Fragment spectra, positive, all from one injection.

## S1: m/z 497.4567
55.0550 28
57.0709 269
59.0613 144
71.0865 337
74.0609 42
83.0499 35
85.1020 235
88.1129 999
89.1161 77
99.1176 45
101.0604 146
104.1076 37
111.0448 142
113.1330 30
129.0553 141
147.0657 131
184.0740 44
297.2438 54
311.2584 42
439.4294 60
Composition C31H61O4+; not identified further. Likely class: Fatty Acyls. Retention time: 434 s.
Peak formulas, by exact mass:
- 57.0709 C4H9+
- 71.0865 C5H11+
- 85.1020 C6H13+
- 99.1176 C7H15+
- 101.0604 C5H9O2+
- 111.0448 C6H7O2+
- 129.0553 C6H9O3+
- 147.0657 C6H11O4+
- 297.2438 C18H33O3+
- 311.2584 C19H35O3+

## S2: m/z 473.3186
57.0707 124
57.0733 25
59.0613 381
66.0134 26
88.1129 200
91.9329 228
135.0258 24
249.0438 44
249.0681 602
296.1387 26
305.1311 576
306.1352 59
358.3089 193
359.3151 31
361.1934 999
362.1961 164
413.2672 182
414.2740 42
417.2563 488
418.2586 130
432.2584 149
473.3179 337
Ion C29H46O3P+, likely [M+H]+ of C29H45O3P; structure open. Likely class: Benzene and substituted derivatives. This scan alone may not settle the call. Retention time: 435 s.
Possible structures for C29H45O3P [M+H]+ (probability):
- CC(C)(C)c1ccc(OP(C)(=O)Oc2ccc(C(C)(C)C)cc2C(C)(C)C)c(C(C)(C)C)c1, p=22%
- bis(2,4-ditert-butylphenyl) methyl phosphite, COP(Oc1ccc(C(C)(C)C)cc1C(C)(C)C)Oc1ccc(C(C)(C)C)cc1C(C)(C)C, p=12%
- Cc1cc(C(C)(C)C)c(OP(O)Oc2ccc(C(C)(C)C)cc2C(C)(C)C)c(C(C)(C)C)c1, p=10%
- other, p=56%
Peak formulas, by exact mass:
- 57.0707 C4H9+
- 249.0681 C13H14O3P+
- 305.1311 C17H22O3P+
- 361.1934 C21H30O3P+
- 417.2563 C25H38O3P+ (C4H8 lost)
- 473.3179 C29H46O3P+ precursor

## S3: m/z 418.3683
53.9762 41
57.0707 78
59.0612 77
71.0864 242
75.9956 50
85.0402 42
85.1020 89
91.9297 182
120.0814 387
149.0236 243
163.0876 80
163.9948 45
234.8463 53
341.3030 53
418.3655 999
By mass alone: 120.0814 C8H10N+, 85.1020 C6H13+, 85.0402 C3H5N2O+, 71.0864 C5H11+, 59.0612 C2H7N2+, 57.0707 C4H9+. Commonly read as 120.0814 (phenylalanine immonium), though other structures fit. Retention time: 436 s.

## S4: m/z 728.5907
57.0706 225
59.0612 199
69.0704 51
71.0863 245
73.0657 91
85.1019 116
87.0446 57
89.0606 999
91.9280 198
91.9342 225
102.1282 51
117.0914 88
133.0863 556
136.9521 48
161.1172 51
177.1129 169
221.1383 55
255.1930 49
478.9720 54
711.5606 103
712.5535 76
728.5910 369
[M+NH4]+ of C38H78O11; a weak lead is CCCCCCCCCCCCCCCCCCOCCOCCOCCOCCOCCOCCOCCOCCOCCOCCO or something close to it. Likely class: Organooxygen compounds. Retention time: 437 s.
Possible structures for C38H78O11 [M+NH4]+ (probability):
- CCCCCCCCCCCCCCCCCCOCCOCCOCCOCCOCCOCCOCCOCCOCCOCCO, p=54%
- other, p=46%
Peak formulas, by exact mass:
- 57.0706 C4H9+
- 69.0704 C5H9+
- 71.0863 C5H11+
- 73.0657 C4H9O+
- 85.1019 C6H13+
- 87.0446 C4H7O2+
- 117.0914 C6H13O2+
- 161.1172 C8H17O3+
- 728.5910 C38H82NO11+ precursor

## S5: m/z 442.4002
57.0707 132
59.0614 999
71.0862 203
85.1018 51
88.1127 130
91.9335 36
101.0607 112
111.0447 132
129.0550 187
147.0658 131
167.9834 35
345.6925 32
Ion formula probably C27H53O4+. What was isolated is the M+1 isotope of that ion. Retention time: 438 s.

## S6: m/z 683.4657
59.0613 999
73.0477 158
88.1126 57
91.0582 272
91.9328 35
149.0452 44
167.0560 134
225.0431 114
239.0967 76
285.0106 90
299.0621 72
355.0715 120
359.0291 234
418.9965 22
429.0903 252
Likely siloxane background ion. Retention time: 439 s.

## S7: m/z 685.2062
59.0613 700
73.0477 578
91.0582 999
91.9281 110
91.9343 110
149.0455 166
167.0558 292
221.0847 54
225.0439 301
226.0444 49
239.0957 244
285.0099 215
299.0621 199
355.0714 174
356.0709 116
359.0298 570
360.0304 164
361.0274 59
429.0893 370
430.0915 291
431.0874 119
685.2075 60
Likely siloxane background ion. Retention time: 440 s.

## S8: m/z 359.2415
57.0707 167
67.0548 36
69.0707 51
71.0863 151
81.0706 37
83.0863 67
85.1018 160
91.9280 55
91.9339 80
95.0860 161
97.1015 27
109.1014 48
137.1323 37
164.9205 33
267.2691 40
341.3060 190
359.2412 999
Ion C17H36NaO6+, likely [M+Na]+ of C17H36O6; structure open. Likely class: Organooxygen compounds. Another ion of the same compound would help confirm this. Retention time: 440 s.
Peak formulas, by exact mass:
- 57.0707 C4H9+
- 67.0548 C5H7+
- 69.0707 C5H9+
- 71.0863 C5H11+
- 81.0706 C6H9+
- 83.0863 C6H11+
- 85.1018 C6H13+
- 95.0860 C7H11+
- 97.1015 C7H13+
- 109.1014 C8H13+
- 137.1323 C10H17+
- 359.2412 C17H36NaO6+ precursor

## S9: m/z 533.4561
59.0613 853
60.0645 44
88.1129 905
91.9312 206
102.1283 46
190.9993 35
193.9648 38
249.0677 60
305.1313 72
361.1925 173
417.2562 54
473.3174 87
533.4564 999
Composition C32H62NaO4+; not identified further. Another ion of the same compound would help confirm this. Much of the strong signal is not assigned to this ion. Retention time: 441 s.

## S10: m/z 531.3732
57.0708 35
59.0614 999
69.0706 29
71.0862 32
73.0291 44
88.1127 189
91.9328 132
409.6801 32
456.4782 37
By mass alone: 88.1127 C5H14N+, 59.0614 C2H7N2+. Retention time: 444 s.

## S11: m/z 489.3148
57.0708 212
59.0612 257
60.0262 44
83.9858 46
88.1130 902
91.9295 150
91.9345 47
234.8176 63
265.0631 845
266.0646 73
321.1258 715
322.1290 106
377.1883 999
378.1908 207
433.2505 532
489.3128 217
Ion C29H46O4P+, likely [M+H]+ of C29H45O4P; structure open. Likely class: Organic phosphoric acids and derivatives. This scan alone may not settle the call. Retention time: 444 s.
Possible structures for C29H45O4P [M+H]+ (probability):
- bis(2,4-ditert-butylphenyl) methyl phosphate, COP(=O)(Oc1ccc(C(C)(C)C)cc1C(C)(C)C)Oc1ccc(C(C)(C)C)cc1C(C)(C)C, p=30%
- Cc1cc(C(C)(C)C)c(OP(=O)(O)Oc2ccc(C(C)(C)C)cc2C(C)(C)C)c(C(C)(C)C)c1 (in silico), p=7%
- other, p=63%
Peak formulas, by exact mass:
- 57.0708 C4H9+
- 265.0631 C13H14O4P+
- 321.1258 C17H22O4P+
- 377.1883 C21H30O4P+
- 433.2505 C25H38O4P+ (C4H8 lost)
- 489.3128 C29H46O4P+ precursor

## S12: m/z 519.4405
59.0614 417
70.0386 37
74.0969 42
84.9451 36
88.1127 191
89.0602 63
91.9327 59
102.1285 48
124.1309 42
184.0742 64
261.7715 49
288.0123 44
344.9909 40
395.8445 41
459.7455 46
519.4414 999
Composition C31H60NaO4+; not identified further. Another ion of the same compound would help confirm this. Retention time: 445 s.

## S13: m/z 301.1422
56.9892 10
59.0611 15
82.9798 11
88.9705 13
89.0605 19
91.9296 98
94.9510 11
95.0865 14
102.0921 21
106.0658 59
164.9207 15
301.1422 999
By mass alone: 106.0658 C7H8N+, 95.0865 C7H11+, 89.0605 C4H9O2+, 59.0611 C2H7N2+. Commonly read as 89.0605 (polyethylene glycol unit), though other structures fit. Retention time: 446 s.

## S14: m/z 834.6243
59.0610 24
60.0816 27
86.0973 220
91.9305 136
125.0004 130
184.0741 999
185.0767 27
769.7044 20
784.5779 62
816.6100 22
Tentatively the lipid PC 37:1;O2 (C45H88NO10P, [M+H]+). Retention time: 447 s.
Peak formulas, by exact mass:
- 86.0973 C5H12N+
- 125.0004 C2H6O4P+

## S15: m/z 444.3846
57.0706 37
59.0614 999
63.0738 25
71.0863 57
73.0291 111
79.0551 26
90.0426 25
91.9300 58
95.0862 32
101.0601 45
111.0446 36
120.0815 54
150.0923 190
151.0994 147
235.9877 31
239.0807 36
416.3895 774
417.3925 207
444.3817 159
Precursor loses CO to 416.3895. By mass alone: 120.0815 C8H10N+, 73.0291 C3H5O2+, 71.0863 C5H11+, 59.0614 C2H7N2+. Retention time: 448 s.

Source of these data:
Species: Homo sapiens
Instrument: Q-Exactive
Preparation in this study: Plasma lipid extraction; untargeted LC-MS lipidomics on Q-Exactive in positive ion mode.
Clinical group: early-stage lung cancer
Method: positive mode LC-MS, Q-Exactive
Material: plasma
Study: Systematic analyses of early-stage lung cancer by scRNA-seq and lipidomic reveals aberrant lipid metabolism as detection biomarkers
